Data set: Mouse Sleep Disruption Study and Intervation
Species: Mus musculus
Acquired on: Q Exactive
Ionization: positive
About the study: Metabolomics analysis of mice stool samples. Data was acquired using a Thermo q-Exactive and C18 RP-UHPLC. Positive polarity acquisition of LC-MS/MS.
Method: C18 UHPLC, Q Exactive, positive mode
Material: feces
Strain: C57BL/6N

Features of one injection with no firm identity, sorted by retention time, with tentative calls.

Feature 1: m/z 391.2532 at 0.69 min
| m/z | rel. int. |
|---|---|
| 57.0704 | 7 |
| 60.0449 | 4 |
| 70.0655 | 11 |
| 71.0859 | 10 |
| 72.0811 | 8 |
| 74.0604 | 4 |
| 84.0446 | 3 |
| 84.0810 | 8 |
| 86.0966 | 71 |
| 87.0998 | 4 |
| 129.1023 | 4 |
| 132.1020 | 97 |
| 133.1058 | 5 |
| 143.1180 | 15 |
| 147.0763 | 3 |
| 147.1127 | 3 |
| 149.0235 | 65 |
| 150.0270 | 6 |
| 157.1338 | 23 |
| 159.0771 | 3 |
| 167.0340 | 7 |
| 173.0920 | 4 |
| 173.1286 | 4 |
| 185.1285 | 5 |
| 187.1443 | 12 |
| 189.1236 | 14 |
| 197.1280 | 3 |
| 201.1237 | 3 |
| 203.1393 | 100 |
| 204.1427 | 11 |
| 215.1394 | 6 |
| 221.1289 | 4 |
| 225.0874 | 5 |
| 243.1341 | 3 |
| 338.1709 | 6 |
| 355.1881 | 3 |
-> By mass alone: 86.0966 C5H12N+, 84.0810 C5H10N+, 72.0811 C4H10N+, 71.0859 C5H11+, 70.0655 C4H8N+, 57.0704 C4H9+. Commonly read as 86.0966 (leucine or isoleucine immonium), though other structures fit.

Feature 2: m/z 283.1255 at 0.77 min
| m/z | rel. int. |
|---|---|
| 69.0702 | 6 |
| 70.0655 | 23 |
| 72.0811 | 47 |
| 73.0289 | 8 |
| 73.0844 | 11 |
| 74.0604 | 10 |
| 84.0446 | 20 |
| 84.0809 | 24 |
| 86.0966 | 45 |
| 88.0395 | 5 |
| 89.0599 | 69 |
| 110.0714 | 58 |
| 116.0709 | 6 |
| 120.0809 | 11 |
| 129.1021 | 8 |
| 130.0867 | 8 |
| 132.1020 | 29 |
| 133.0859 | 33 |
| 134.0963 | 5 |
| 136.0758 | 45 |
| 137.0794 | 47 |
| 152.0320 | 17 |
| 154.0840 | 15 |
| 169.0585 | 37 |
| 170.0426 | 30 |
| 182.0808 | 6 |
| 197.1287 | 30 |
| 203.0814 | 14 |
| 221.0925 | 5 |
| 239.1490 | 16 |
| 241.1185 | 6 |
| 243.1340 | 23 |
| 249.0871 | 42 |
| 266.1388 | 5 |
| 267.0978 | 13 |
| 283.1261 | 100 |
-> Likely formula C11H20N2O5 ([M+Na]+, ion C11H20N2NaO5+). Likely class: Carboxylic acids and derivatives. This scan alone may not settle the call. Confidence 0.91.
Annotated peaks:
- 283.1261 = precursor
- 243.1340 = C11H19N2O4+ loss of HNaO
- 241.1185 = C11H17N2O4+ loss of H3NaO
- 197.1287 = C10H17N2O2+ loss of CH3NaO3
- 182.0808 = C9H12NO3+ loss of C2H8NNaO2
- 170.0426 = C5H9NNaO4+ loss of C6H11NO
- 169.0585 = C5H10N2NaO3+ loss of C6H10O2
- 154.0840 = C6H13NNaO2+ loss of C5H7NO3
- 152.0320 = C5H7NNaO3+ loss of C6H13NO2
- 136.0758 = C8H10NO+ loss of C3H10NNaO4
- 134.0963 = C9H12N+ loss of C2H8NNaO5
- 133.0859 = C6H13O3+ loss of C5H7N2NaO2
- 132.1020 = C6H14NO2+ loss of C5H6NNaO3
- 130.0867 = C6H12NO2+ loss of C5H8NNaO3
- 129.1021 = C6H13N2O+ loss of C5H7NaO4
- 116.0709 = C5H10NO2+ loss of C6H10NNaO3
- 89.0599 = C4H9O2+ loss of C7H11N2NaO3
- 88.0395 = C3H6NO2+ loss of C8H14NNaO3
- 86.0966 = C5H12N+ loss of C6H8NNaO5
- 84.0809 = C5H10N+ loss of C6H10NNaO5
- 84.0446 = C4H6NO+ loss of C7H14NNaO4
- 74.0604 = C3H8NO+
- 73.0289 = C3H5O2+
- 72.0811 = C4H10N+
- 70.0655 = C4H8N+
- 69.0702 = C5H9+

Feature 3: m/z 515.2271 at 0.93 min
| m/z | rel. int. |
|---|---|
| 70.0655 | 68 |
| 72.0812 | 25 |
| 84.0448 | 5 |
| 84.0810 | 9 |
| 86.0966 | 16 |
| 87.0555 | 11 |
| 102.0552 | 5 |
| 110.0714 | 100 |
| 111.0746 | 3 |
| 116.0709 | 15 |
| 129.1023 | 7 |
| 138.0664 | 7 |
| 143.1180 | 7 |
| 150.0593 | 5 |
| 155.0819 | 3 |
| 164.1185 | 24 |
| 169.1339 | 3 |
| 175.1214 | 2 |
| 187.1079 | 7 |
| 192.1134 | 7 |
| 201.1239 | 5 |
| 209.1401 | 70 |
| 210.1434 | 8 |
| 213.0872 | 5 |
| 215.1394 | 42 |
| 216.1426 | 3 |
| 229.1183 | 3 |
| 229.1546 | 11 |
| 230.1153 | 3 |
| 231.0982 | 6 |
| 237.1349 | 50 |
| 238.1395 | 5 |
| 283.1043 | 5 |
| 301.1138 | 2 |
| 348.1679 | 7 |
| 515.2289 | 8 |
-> By mass alone: 116.0709 C5H10NO2+, 102.0552 C4H8NO2+, 87.0555 C3H7N2O+, 86.0966 C5H12N+, 84.0810 C5H10N+, 84.0448 C4H6NO+, 72.0812 C4H10N+, 70.0655 C4H8N+. Commonly read as 86.0966 (leucine or isoleucine immonium), 70.0655 (proline immonium), though other structures fit.

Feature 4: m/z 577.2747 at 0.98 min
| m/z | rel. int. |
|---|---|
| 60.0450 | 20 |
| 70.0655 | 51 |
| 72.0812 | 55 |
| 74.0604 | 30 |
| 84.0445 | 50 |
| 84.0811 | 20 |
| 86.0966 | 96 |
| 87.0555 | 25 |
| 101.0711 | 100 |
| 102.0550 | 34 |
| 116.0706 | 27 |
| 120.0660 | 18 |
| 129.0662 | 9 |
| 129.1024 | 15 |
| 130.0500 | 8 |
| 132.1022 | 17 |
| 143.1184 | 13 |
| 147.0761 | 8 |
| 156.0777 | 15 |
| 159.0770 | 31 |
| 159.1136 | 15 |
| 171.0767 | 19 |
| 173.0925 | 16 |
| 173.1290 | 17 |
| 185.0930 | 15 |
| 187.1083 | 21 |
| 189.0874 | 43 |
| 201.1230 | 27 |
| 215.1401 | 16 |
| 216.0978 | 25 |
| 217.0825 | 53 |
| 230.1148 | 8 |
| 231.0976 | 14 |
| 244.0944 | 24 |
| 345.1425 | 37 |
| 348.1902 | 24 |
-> By mass alone: 147.0761 C5H11N2O3+, 130.0500 C5H8NO3+, 116.0706 C5H10NO2+, 102.0550 C4H8NO2+, 101.0711 C4H9N2O+, 87.0555 C3H7N2O+, 86.0966 C5H12N+, 84.0811 C5H10N+, 84.0445 C4H6NO+, 74.0604 C3H8NO+, 72.0812 C4H10N+, 70.0655 C4H8N+, 60.0450 C2H6NO+. Commonly read as 86.0966 (leucine or isoleucine immonium), 84.0811 (lysine or pipecolate immonium), 84.0445 (glutamate or glutamine fragment), though other structures fit.

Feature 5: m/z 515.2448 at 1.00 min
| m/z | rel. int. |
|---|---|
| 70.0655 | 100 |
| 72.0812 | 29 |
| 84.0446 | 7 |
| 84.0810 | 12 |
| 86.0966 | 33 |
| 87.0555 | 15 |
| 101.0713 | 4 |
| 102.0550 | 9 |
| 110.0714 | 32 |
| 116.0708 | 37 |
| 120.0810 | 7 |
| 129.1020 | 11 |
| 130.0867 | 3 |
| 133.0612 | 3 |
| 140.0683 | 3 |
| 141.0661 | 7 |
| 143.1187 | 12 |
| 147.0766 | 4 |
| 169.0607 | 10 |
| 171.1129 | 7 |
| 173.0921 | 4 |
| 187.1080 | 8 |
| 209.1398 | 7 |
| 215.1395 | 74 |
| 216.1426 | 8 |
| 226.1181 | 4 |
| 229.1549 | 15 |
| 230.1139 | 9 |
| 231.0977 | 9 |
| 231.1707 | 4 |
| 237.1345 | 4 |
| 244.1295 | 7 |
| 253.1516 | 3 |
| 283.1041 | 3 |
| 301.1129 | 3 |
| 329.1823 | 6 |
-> By mass alone: 143.1187 C7H15N2O+, 116.0708 C5H10NO2+, 102.0550 C4H8NO2+, 87.0555 C3H7N2O+, 86.0966 C5H12N+, 84.0810 C5H10N+, 84.0446 C4H6NO+, 72.0812 C4H10N+, 70.0655 C4H8N+. Commonly read as 86.0966 (leucine or isoleucine immonium), 70.0655 (proline immonium), though other structures fit.

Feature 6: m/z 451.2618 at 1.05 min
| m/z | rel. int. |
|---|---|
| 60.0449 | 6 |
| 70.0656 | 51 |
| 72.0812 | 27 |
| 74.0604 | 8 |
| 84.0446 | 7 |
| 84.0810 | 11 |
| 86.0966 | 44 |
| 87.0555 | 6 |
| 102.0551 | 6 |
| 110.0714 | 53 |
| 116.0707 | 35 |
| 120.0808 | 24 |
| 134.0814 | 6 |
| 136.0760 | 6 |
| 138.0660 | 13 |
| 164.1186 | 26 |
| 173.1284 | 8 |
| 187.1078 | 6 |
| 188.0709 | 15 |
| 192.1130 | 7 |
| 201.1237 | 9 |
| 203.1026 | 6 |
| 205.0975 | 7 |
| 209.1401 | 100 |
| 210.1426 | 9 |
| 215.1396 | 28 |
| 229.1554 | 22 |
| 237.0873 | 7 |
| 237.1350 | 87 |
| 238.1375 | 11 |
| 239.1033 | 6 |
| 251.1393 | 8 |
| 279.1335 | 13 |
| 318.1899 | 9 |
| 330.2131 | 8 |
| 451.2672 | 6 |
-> By mass alone: 134.0814 C5H12NO3+, 116.0707 C5H10NO2+, 102.0551 C4H8NO2+, 87.0555 C3H7N2O+, 86.0966 C5H12N+, 84.0810 C5H10N+, 84.0446 C4H6NO+, 74.0604 C3H8NO+, 72.0812 C4H10N+, 70.0656 C4H8N+, 60.0449 C2H6NO+. Commonly read as 86.0966 (leucine or isoleucine immonium), 70.0656 (proline immonium), though other structures fit.

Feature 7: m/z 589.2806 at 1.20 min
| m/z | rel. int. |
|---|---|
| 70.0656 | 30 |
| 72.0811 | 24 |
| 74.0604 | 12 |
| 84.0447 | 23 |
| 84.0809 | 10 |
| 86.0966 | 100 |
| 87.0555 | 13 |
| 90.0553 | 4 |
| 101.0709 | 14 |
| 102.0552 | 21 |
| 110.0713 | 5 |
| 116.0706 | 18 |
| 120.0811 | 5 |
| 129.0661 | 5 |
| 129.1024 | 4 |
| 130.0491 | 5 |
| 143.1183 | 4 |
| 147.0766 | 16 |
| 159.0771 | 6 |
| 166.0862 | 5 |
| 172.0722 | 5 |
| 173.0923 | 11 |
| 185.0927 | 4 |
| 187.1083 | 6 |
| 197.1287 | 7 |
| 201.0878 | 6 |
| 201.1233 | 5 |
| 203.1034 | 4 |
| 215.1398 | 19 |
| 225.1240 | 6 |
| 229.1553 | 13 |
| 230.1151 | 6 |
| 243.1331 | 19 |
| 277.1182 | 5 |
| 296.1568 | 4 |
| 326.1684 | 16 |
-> By mass alone: 116.0706 C5H10NO2+, 102.0552 C4H8NO2+, 101.0709 C4H9N2O+, 87.0555 C3H7N2O+, 86.0966 C5H12N+, 84.0809 C5H10N+, 84.0447 C4H6NO+, 74.0604 C3H8NO+, 72.0811 C4H10N+, 70.0656 C4H8N+. Commonly read as 86.0966 (leucine or isoleucine immonium), 84.0447 (glutamate or glutamine fragment), 70.0656 (proline immonium), though other structures fit.

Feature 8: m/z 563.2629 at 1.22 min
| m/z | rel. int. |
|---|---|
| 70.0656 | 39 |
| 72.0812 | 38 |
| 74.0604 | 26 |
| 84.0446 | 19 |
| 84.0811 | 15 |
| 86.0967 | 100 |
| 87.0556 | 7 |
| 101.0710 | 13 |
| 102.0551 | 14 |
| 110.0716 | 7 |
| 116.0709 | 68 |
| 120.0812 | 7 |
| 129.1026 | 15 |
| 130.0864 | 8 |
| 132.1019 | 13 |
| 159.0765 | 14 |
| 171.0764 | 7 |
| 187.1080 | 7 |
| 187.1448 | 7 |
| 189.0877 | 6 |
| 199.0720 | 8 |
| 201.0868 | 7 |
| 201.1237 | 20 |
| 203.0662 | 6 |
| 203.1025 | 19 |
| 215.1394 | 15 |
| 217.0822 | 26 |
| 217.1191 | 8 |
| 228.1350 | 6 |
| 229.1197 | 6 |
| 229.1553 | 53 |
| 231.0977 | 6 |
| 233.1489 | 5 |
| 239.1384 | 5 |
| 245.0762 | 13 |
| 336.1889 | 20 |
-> By mass alone: 116.0709 C5H10NO2+, 102.0551 C4H8NO2+, 101.0710 C4H9N2O+, 87.0556 C3H7N2O+, 86.0967 C5H12N+, 84.0811 C5H10N+, 84.0446 C4H6NO+, 74.0604 C3H8NO+, 72.0812 C4H10N+, 70.0656 C4H8N+. Commonly read as 86.0967 (leucine or isoleucine immonium), 84.0446 (glutamate or glutamine fragment), 70.0656 (proline immonium), though other structures fit.

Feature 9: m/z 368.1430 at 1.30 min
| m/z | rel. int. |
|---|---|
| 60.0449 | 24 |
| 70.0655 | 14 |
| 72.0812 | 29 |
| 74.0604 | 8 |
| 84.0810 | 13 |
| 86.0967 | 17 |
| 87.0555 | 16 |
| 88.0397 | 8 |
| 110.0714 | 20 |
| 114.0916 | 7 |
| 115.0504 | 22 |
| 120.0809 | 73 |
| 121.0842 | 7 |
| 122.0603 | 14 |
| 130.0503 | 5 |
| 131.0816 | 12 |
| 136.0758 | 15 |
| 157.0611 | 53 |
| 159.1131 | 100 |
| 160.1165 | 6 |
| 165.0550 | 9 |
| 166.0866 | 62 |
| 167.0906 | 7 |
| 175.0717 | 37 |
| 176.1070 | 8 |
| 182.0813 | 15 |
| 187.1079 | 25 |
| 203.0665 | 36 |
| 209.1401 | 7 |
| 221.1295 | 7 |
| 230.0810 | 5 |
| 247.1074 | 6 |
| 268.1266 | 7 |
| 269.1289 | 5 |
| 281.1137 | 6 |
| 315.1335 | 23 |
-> [M+H]+ of C16H21N3O7; a weak lead is Ser-Asp-Phe, NC(CO)C(=O)NC(CC(=O)O)C(=O)NC(Cc1ccccc1)C(=O)O or something close to it. Likely class: Polypeptides. Confidence 0.52.
Ranked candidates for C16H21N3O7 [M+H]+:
- Ser-Asp-Phe, NC(CO)C(=O)NC(CC(=O)O)C(=O)NC(Cc1ccccc1)C(=O)O: 35%
- not listed: 65%
Annotated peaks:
- 315.1335 = C14H21NO7+•
- 281.1137 = C13H17N2O5+ loss of C3H5NO2
- 247.1074 = C13H15N2O3+ loss of C3H7NO4
- 230.0810 = C13H12NO3+ loss of C3H10N2O4
- 221.1295 = C12H17N2O2+ loss of C4H5NO5
- 203.0665 = C7H11N2O5+ loss of C9H11NO2
- 187.1079 = C8H15N2O3+ loss of C8H7NO4
- 182.0813 = C9H12NO3+ loss of C7H10N2O4
- 176.1070 = C11H14NO+ loss of C5H8N2O6
- 175.0717 = C6H11N2O4+ loss of C10H11NO3
- 166.0866 = C9H12NO2+
- 165.0550 = C9H9O3+
- 159.1131 = C7H15N2O2+
- 157.0611 = C6H9N2O3+
- 136.0758 = C8H10NO+
- 131.0816 = C5H11N2O2+
- 130.0503 = C5H8NO3+
- 122.0603 = C7H8NO+
- 115.0504 = C4H7N2O2+
- 114.0916 = C6H12NO+
- 110.0714 = C5H8N3+
- 88.0397 = C3H6NO2+
- 87.0555 = C3H7N2O+
- 86.0967 = C5H12N+
- 84.0810 = C5H10N+
- 74.0604 = C3H8NO+
- 72.0812 = C4H10N+
- 70.0655 = C4H8N+
- 60.0449 = C2H6NO+

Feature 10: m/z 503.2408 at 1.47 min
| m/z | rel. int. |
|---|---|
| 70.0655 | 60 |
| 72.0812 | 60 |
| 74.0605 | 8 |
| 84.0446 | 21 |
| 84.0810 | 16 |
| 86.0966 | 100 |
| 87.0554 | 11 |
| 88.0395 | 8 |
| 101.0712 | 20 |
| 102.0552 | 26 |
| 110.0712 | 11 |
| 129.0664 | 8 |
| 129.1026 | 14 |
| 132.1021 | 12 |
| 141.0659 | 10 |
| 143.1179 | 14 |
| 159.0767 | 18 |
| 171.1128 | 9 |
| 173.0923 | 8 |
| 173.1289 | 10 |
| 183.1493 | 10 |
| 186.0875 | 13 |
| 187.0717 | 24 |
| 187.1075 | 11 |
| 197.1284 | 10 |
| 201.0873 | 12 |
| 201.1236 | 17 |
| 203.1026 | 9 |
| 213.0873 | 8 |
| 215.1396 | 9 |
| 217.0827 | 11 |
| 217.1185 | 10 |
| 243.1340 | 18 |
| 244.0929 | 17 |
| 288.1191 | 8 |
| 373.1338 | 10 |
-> By mass alone: 102.0552 C4H8NO2+, 101.0712 C4H9N2O+, 88.0395 C3H6NO2+, 87.0554 C3H7N2O+, 86.0966 C5H12N+, 84.0810 C5H10N+, 84.0446 C4H6NO+, 74.0605 C3H8NO+, 72.0812 C4H10N+, 70.0655 C4H8N+. Commonly read as 86.0966 (leucine or isoleucine immonium), 84.0810 (lysine or pipecolate immonium), 84.0446 (glutamate or glutamine fragment), though other structures fit.

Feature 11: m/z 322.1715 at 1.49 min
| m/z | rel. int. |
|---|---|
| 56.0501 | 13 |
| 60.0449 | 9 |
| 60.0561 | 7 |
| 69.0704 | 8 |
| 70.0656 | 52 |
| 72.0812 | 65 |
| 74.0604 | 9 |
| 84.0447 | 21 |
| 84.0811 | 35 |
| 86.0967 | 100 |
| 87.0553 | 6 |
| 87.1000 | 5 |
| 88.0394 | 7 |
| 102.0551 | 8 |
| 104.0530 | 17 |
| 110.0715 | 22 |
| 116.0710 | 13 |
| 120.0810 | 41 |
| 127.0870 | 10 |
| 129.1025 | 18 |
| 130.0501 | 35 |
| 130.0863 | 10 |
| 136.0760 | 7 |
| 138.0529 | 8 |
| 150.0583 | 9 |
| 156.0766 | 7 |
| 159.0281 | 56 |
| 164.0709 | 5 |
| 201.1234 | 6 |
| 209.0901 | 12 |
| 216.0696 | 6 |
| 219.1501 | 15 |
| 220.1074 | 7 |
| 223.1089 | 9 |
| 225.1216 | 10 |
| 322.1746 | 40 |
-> By mass alone: 130.0501 C5H8NO3+, 116.0710 C5H10NO2+, 102.0551 C4H8NO2+, 88.0394 C3H6NO2+, 87.0553 C3H7N2O+, 86.0967 C5H12N+, 84.0811 C5H10N+, 84.0447 C4H6NO+, 74.0604 C3H8NO+, 72.0812 C4H10N+, 70.0656 C4H8N+, 69.0704 C5H9+, 60.0449 C2H6NO+, 56.0501 C3H6N+. Commonly read as 86.0967 (leucine or isoleucine immonium), 84.0811 (lysine or pipecolate immonium), 84.0447 (glutamate or glutamine fragment), though other structures fit.

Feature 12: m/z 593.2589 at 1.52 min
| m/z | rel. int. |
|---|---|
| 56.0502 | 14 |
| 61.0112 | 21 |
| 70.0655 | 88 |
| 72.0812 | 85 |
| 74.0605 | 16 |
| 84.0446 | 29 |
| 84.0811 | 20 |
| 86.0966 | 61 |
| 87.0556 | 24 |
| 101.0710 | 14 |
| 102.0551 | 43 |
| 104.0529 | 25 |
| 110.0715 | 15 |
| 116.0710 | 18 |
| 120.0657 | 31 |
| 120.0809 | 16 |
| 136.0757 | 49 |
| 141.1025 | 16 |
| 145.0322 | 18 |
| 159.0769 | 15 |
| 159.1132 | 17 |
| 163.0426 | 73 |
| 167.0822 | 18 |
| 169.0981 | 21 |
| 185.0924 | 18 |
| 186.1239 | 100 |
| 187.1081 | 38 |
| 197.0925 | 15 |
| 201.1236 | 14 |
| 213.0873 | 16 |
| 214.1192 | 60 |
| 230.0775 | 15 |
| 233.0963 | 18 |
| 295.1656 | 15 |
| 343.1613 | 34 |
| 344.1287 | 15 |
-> By mass alone: 116.0710 C5H10NO2+, 102.0551 C4H8NO2+, 101.0710 C4H9N2O+, 87.0556 C3H7N2O+, 86.0966 C5H12N+, 84.0811 C5H10N+, 84.0446 C4H6NO+, 74.0605 C3H8NO+, 72.0812 C4H10N+, 70.0655 C4H8N+, 56.0502 C3H6N+. Commonly read as 86.0966 (leucine or isoleucine immonium), 84.0811 (lysine or pipecolate immonium), 84.0446 (glutamate or glutamine fragment), though other structures fit.

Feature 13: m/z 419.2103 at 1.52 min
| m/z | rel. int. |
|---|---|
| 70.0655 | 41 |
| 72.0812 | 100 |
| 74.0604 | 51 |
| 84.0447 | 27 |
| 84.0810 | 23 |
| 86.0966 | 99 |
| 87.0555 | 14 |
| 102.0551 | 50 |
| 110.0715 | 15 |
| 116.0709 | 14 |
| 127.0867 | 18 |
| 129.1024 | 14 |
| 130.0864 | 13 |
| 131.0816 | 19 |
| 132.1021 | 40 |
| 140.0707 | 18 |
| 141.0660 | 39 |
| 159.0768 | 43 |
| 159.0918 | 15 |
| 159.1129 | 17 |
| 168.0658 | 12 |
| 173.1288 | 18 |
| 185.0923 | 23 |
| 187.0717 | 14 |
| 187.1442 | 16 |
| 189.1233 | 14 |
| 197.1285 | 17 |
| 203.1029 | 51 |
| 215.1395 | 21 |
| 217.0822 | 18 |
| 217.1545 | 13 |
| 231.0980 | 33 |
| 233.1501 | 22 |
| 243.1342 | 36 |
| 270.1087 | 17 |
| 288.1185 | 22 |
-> Best ion formula, uncertain: C17H31N4O8+. This scan alone may not settle the call. Confidence 0.50.
Annotated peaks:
- 288.1185 = C11H18N3O6+ loss of C6H13NO2
- 270.1087 = C11H16N3O5+ loss of C6H15NO3
- 243.1342 = C11H19N2O4+ loss of C6H12N2O4
- 233.1501 = C10H21N2O4+ loss of C7H10N2O4
- 231.0980 = C9H15N2O5+ loss of C8H16N2O3
- 217.1545 = C10H21N2O3+
- 217.0822 = C8H13N2O5+
- 215.1395 = C10H19N2O3+
- 203.1029 = C8H15N2O4+
- 197.1285 = C10H17N2O2+
- 189.1233 = C8H17N2O3+
- 187.1442 = C9H19N2O2+
- 187.0717 = C7H11N2O4+
- 185.0923 = C8H13N2O3+
- 173.1288 = C8H17N2O2+
- 168.0658 = C8H10NO3+
- 159.1129 = C7H15N2O2+
- 159.0918 = C10H11N2+
- 159.0768 = C6H11N2O3+
- 141.0660 = C6H9N2O2+
- 140.0707 = C7H10NO2+
- 132.1021 = C6H14NO2+
- 131.0816 = C5H11N2O2+
- 130.0864 = C6H12NO2+
- 129.1024 = C6H13N2O+
- 127.0867 = C6H11N2O+
- 116.0709 = C5H10NO2+
- 110.0715 = C5H8N3+
- 102.0551 = C4H8NO2+
- 87.0555 = C3H7N2O+
- 86.0966 = C5H12N+
- 84.0810 = C5H10N+
- 84.0447 = C4H6NO+
- 74.0604 = C3H8NO+
- 72.0812 = C4H10N+
- 70.0655 = C4H8N+

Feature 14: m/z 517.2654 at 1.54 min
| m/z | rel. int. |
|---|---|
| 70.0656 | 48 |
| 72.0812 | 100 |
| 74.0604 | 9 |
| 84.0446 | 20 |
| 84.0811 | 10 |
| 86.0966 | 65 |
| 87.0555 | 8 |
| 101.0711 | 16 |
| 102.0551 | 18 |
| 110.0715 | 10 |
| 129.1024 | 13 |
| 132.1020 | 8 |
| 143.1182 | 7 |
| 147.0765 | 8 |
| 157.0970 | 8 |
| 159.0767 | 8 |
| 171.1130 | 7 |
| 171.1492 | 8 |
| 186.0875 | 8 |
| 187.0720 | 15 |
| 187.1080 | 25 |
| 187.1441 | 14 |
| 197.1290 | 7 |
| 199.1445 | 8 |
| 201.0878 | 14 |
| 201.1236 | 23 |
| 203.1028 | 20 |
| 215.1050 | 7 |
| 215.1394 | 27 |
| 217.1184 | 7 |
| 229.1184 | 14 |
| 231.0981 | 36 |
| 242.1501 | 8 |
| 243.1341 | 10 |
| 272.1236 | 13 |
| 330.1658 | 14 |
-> By mass alone: 102.0551 C4H8NO2+, 101.0711 C4H9N2O+, 87.0555 C3H7N2O+, 86.0966 C5H12N+, 84.0811 C5H10N+, 84.0446 C4H6NO+, 74.0604 C3H8NO+, 72.0812 C4H10N+, 70.0656 C4H8N+. Commonly read as 86.0966 (leucine or isoleucine immonium), 84.0446 (glutamate or glutamine fragment), 70.0656 (proline immonium), though other structures fit.

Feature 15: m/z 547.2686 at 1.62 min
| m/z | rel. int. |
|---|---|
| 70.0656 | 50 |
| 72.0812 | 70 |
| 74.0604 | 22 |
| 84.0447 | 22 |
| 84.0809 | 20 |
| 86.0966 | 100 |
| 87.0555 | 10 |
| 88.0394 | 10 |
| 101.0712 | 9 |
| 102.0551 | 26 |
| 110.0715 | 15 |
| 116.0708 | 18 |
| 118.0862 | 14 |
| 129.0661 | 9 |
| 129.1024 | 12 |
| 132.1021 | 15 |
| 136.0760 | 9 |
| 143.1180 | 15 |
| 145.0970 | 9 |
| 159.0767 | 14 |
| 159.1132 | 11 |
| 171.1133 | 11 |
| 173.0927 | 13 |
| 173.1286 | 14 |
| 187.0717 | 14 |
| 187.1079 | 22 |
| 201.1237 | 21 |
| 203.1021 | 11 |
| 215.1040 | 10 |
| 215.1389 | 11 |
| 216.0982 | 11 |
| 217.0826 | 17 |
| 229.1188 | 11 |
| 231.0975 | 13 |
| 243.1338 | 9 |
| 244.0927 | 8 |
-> By mass alone: 145.0970 C6H13N2O2+, 118.0862 C5H12NO2+, 116.0708 C5H10NO2+, 102.0551 C4H8NO2+, 101.0712 C4H9N2O+, 88.0394 C3H6NO2+, 87.0555 C3H7N2O+, 86.0966 C5H12N+, 84.0809 C5H10N+, 84.0447 C4H6NO+, 74.0604 C3H8NO+, 72.0812 C4H10N+, 70.0656 C4H8N+. Commonly read as 86.0966 (leucine or isoleucine immonium), 84.0809 (lysine or pipecolate immonium), 84.0447 (glutamate or glutamine fragment), though other structures fit.

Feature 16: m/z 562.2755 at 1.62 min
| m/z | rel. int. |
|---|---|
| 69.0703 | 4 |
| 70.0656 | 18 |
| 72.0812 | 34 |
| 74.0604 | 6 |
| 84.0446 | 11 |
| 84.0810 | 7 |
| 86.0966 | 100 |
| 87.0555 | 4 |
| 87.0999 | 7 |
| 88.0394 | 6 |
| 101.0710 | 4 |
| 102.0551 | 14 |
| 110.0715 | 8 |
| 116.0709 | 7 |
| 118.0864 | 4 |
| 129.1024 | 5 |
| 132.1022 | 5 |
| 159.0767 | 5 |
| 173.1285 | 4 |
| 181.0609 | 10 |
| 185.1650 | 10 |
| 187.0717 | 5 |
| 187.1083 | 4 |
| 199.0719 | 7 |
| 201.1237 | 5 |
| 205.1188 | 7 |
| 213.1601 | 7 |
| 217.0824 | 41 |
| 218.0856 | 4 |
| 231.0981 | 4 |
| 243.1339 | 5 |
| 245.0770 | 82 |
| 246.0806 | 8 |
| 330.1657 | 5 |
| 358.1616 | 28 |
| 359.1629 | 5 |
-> Best ion formula, uncertain: C23H40N5O11+. This scan alone may not settle the call. Confidence 0.69.
Annotated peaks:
- 358.1616 = C15H24N3O7+
- 330.1657 = C14H24N3O6+
- 245.0770 = C9H13N2O6+
- 243.1339 = C11H19N2O4+
- 217.0824 = C8H13N2O5+
- 213.1601 = C11H21N2O2+
- 205.1188 = C8H17N2O4+
- 201.1237 = C9H17N2O3+
- 199.0719 = C8H11N2O4+
- 187.1083 = C8H15N2O3+
- 187.0717 = C7H11N2O4+
- 185.1650 = C10H21N2O+
- 181.0609 = C8H9N2O3+
- 159.0767 = C6H11N2O3+
- 132.1022 = C6H14NO2+
- 129.1024 = C6H13N2O+
- 116.0709 = C5H10NO2+
- 110.0715 = C5H8N3+
- 102.0551 = C4H8NO2+
- 101.0710 = C4H9N2O+
- 88.0394 = C3H6NO2+
- 86.0966 = C5H12N+
- 84.0810 = C5H10N+
- 84.0446 = C4H6NO+
- 74.0604 = C3H8NO+
- 72.0812 = C4H10N+
- 70.0656 = C4H8N+
